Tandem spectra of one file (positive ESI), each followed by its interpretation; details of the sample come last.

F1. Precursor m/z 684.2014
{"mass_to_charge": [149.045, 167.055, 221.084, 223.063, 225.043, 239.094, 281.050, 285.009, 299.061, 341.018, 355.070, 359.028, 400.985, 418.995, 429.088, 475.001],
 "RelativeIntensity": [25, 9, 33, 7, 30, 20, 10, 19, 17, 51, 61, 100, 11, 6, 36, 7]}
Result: Reads as siloxane background ion. It comes off at 2.2 min.

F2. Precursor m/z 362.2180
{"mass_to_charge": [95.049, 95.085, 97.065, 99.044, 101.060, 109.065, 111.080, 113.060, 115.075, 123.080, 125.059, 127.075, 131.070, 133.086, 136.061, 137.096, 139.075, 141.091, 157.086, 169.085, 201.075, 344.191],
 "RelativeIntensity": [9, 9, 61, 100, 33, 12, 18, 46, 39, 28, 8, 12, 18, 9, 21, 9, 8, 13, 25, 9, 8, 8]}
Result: C17H32NO7+; most likely C17H28O7 as [M+NH4]+. No structure assigned. It comes off at 3.0 min.
Peak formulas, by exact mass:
  201.075 C9H13O5+
  169.085 C9H13O3+
  157.086 C8H13O3+
  141.091 C8H13O2+
  139.075 C8H11O2+
  137.096 C9H13O+
  133.086 C6H13O3+
  131.070 C6H11O3+
  127.075 C7H11O2+
  125.059 C7H9O2+
  123.080 C8H11O+
  115.075 C6H11O2+
  113.060 C6H9O2+
  111.080 C7H11O+
  109.065 C7H9O+
  101.060 C5H9O2+
  99.044 C5H7O2+
  97.065 C6H9O+
  95.085 C7H11+
  95.049 C6H7O+

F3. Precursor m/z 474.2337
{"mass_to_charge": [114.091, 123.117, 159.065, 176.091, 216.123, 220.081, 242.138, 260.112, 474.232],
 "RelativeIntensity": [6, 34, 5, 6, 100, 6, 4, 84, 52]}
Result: Best ion formula, uncertain: C22H36NO10+. It comes off at 2.9 min.
Peak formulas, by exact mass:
  474.232 C22H36NO10+ precursor
  260.112 C11H18NO6+
  242.138 C12H20NO4+
  220.081 C8H14NO6+
  216.123 C10H18NO4+
  176.091 C7H14NO4+
  159.065 C7H11O4+
  123.117 C9H15+
  114.091 C6H12NO+

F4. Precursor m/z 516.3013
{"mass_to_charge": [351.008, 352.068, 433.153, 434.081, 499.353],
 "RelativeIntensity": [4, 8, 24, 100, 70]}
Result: Best ion formula, uncertain: C22H46NO12+. A better scan would help confirm this. Much of the strong signal is not assigned to this ion. It comes off at 3.1 min.

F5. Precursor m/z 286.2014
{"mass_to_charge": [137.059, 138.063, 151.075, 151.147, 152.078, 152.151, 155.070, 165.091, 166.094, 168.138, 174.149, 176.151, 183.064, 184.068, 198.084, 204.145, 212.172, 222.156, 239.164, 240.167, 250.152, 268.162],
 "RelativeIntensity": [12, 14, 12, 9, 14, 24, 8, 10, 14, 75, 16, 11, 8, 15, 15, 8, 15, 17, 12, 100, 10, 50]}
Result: Best ion formula, uncertain: C15H28NO4+. A better scan would help confirm this. It comes off at 2.8 min.

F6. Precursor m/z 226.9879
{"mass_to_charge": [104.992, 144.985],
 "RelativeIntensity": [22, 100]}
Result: Likely salt cluster ion: C4H7O5Na4+. It comes off at 3.2 min.

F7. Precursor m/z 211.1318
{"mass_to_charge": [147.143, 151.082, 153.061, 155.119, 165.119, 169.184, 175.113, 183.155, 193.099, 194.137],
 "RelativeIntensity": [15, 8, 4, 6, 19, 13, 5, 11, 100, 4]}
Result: The ion is C12H19O3+. A better scan would help confirm this. Much of the strong signal is not assigned to this ion. It comes off at 2.6 min.

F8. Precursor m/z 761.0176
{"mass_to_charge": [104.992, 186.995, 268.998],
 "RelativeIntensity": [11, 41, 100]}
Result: Likely salt cluster ion: C18H27O18Na10+. It comes off at 3.2 min.

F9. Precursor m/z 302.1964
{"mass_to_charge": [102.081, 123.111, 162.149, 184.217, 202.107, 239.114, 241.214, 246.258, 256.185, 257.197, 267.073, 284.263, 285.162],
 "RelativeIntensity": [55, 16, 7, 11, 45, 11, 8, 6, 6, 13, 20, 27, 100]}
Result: The ion is C15H28NO5+. A better scan would help confirm this. Much of the strong signal is not assigned to this ion. It comes off at 2.8 min.

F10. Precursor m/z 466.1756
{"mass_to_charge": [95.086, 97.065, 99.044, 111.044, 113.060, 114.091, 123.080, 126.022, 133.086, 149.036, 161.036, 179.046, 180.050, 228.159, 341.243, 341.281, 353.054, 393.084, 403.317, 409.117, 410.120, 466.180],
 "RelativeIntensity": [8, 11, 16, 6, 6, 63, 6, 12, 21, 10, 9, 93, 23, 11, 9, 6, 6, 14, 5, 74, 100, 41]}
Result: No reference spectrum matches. Formula: undetermined. Low-mass fragments fit 113.060 C6H9O2+, 95.086 C7H11+. It comes off at 2.9 min.

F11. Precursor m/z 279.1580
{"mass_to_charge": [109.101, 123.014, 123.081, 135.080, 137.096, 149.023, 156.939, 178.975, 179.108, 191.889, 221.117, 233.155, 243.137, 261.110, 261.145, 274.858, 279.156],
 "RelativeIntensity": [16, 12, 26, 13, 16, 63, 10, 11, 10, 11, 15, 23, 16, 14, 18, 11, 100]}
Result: C16H23O4+; most likely C16H22O4 as [M+H]+. No structure assigned. Likely class: Benzene and substituted derivatives. It comes off at 0.4 min.
Peak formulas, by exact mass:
  279.156 C16H23O4+ precursor
  243.137 C16H19O2+
  233.155 C15H21O2+
  221.117 C13H17O3+
  149.023 C8H5O3+
  137.096 C9H13O+
  135.080 C9H11O+
  123.081 C8H11O+
  109.101 C8H13+

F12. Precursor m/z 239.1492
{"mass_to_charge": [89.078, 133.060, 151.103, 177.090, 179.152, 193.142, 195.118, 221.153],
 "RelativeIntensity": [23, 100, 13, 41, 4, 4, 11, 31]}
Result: The ion is C10H23O6+. A better scan would help confirm this. Much of the strong signal is not assigned to this ion. It comes off at 3.0 min.

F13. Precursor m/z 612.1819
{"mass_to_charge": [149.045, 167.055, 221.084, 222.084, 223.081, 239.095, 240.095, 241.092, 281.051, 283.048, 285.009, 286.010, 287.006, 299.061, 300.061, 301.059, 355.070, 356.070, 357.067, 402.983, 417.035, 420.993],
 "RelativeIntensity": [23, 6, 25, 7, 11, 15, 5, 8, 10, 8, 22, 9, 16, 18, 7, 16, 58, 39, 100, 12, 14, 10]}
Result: Reads as siloxane background ion. A better scan would help confirm this. It comes off at 1.3 min.

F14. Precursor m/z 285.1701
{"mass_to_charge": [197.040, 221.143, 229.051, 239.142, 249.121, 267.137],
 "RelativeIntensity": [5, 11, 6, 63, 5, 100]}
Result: Best ion formula, uncertain: C15H25O5+. A better scan would help confirm this. Much of the strong signal is not assigned to this ion. It comes off at 2.8 min.

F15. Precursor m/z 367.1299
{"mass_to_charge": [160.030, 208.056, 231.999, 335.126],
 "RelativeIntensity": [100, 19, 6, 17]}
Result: Tentatively COC(=O)C(NC(=O)Cc1ccccc1)C1NC(C(=O)O)C(C)(C)S1 (C17H22N2O5S, [M+H]+). A better scan would help confirm this. It comes off at 2.6 min.
Possible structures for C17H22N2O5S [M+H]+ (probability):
  COC(=O)C(NC(=O)Cc1ccccc1)C1NC(C(=O)O)C(C)(C)S1, p=50%
  other, p=50%
Peak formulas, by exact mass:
  208.056 C11H12O2S+•

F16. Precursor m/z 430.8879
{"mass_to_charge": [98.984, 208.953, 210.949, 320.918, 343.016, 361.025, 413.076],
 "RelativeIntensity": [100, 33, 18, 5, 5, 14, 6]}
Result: Reads as inorganic or metal-containing ion. It comes off at 2.1 min.

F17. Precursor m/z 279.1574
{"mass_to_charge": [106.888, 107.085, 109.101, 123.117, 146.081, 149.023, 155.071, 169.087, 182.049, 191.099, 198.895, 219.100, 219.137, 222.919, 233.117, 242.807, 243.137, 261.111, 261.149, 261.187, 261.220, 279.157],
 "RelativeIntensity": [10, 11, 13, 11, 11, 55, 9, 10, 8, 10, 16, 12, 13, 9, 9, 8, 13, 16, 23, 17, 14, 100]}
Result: The ion is C16H23O4+. A better scan would help confirm this. It comes off at 2.5 min.

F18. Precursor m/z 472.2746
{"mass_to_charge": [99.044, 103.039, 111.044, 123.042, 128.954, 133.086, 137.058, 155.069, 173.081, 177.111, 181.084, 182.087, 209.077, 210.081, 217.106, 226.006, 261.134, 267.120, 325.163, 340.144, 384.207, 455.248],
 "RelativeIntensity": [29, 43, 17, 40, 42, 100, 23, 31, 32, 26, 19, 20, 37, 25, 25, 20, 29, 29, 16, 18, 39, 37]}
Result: Best ion formula, uncertain: C20H42NO11+. A better scan would help confirm this. It comes off at 3.2 min.

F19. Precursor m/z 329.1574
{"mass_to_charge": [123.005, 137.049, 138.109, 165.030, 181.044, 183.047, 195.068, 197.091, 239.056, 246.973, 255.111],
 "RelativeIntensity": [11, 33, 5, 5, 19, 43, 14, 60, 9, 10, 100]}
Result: Best ion formula, uncertain: C14H26NaO7+. A better scan would help confirm this. Much of the strong signal is not assigned to this ion. It comes off at 3.3 min.

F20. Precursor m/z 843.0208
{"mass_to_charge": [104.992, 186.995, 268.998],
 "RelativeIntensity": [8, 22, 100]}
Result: Likely salt cluster ion: C20H30O20Na11+. It comes off at 3.2 min.

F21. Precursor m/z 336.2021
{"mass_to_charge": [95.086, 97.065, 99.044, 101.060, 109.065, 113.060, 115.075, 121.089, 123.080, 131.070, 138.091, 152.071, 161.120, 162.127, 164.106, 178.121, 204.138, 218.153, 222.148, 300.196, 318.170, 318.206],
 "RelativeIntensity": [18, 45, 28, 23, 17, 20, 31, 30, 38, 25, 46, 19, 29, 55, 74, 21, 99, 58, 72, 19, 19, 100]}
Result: Best ion formula, uncertain: C15H30NO7+. Another ion of the same compound would help confirm this. It comes off at 3.1 min.
Peak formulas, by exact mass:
  222.148 C13H20NO2+
  218.153 C14H20NO+
  204.138 C13H18NO+
  164.106 C10H14NO+
  162.127 C11H16N+
  161.120 C11H15N+•
  152.071 C8H10NO2+
  138.091 C8H12NO+
  131.070 C6H11O3+
  123.080 C8H11O+
  121.089 C8H11N+•
  115.075 C6H11O2+
  113.060 C6H9O2+
  109.065 C7H9O+
  101.060 C5H9O2+
  99.044 C5H7O2+
  97.065 C6H9O+
  95.086 C7H11+

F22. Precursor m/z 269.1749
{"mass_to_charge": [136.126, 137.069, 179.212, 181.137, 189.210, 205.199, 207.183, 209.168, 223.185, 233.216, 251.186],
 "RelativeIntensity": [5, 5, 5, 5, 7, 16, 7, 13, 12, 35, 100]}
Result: The ion is C15H25O4+. A better scan would help confirm this. Much of the strong signal is not assigned to this ion. It comes off at 2.7 min.

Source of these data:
Organism: Homo sapiens
MS platform: LTQ Orbitrap Velos
Treatment: mock infection (control)
Method: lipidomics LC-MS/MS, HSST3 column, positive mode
Material: primary lung fibroblasts
Time: 36 h
Data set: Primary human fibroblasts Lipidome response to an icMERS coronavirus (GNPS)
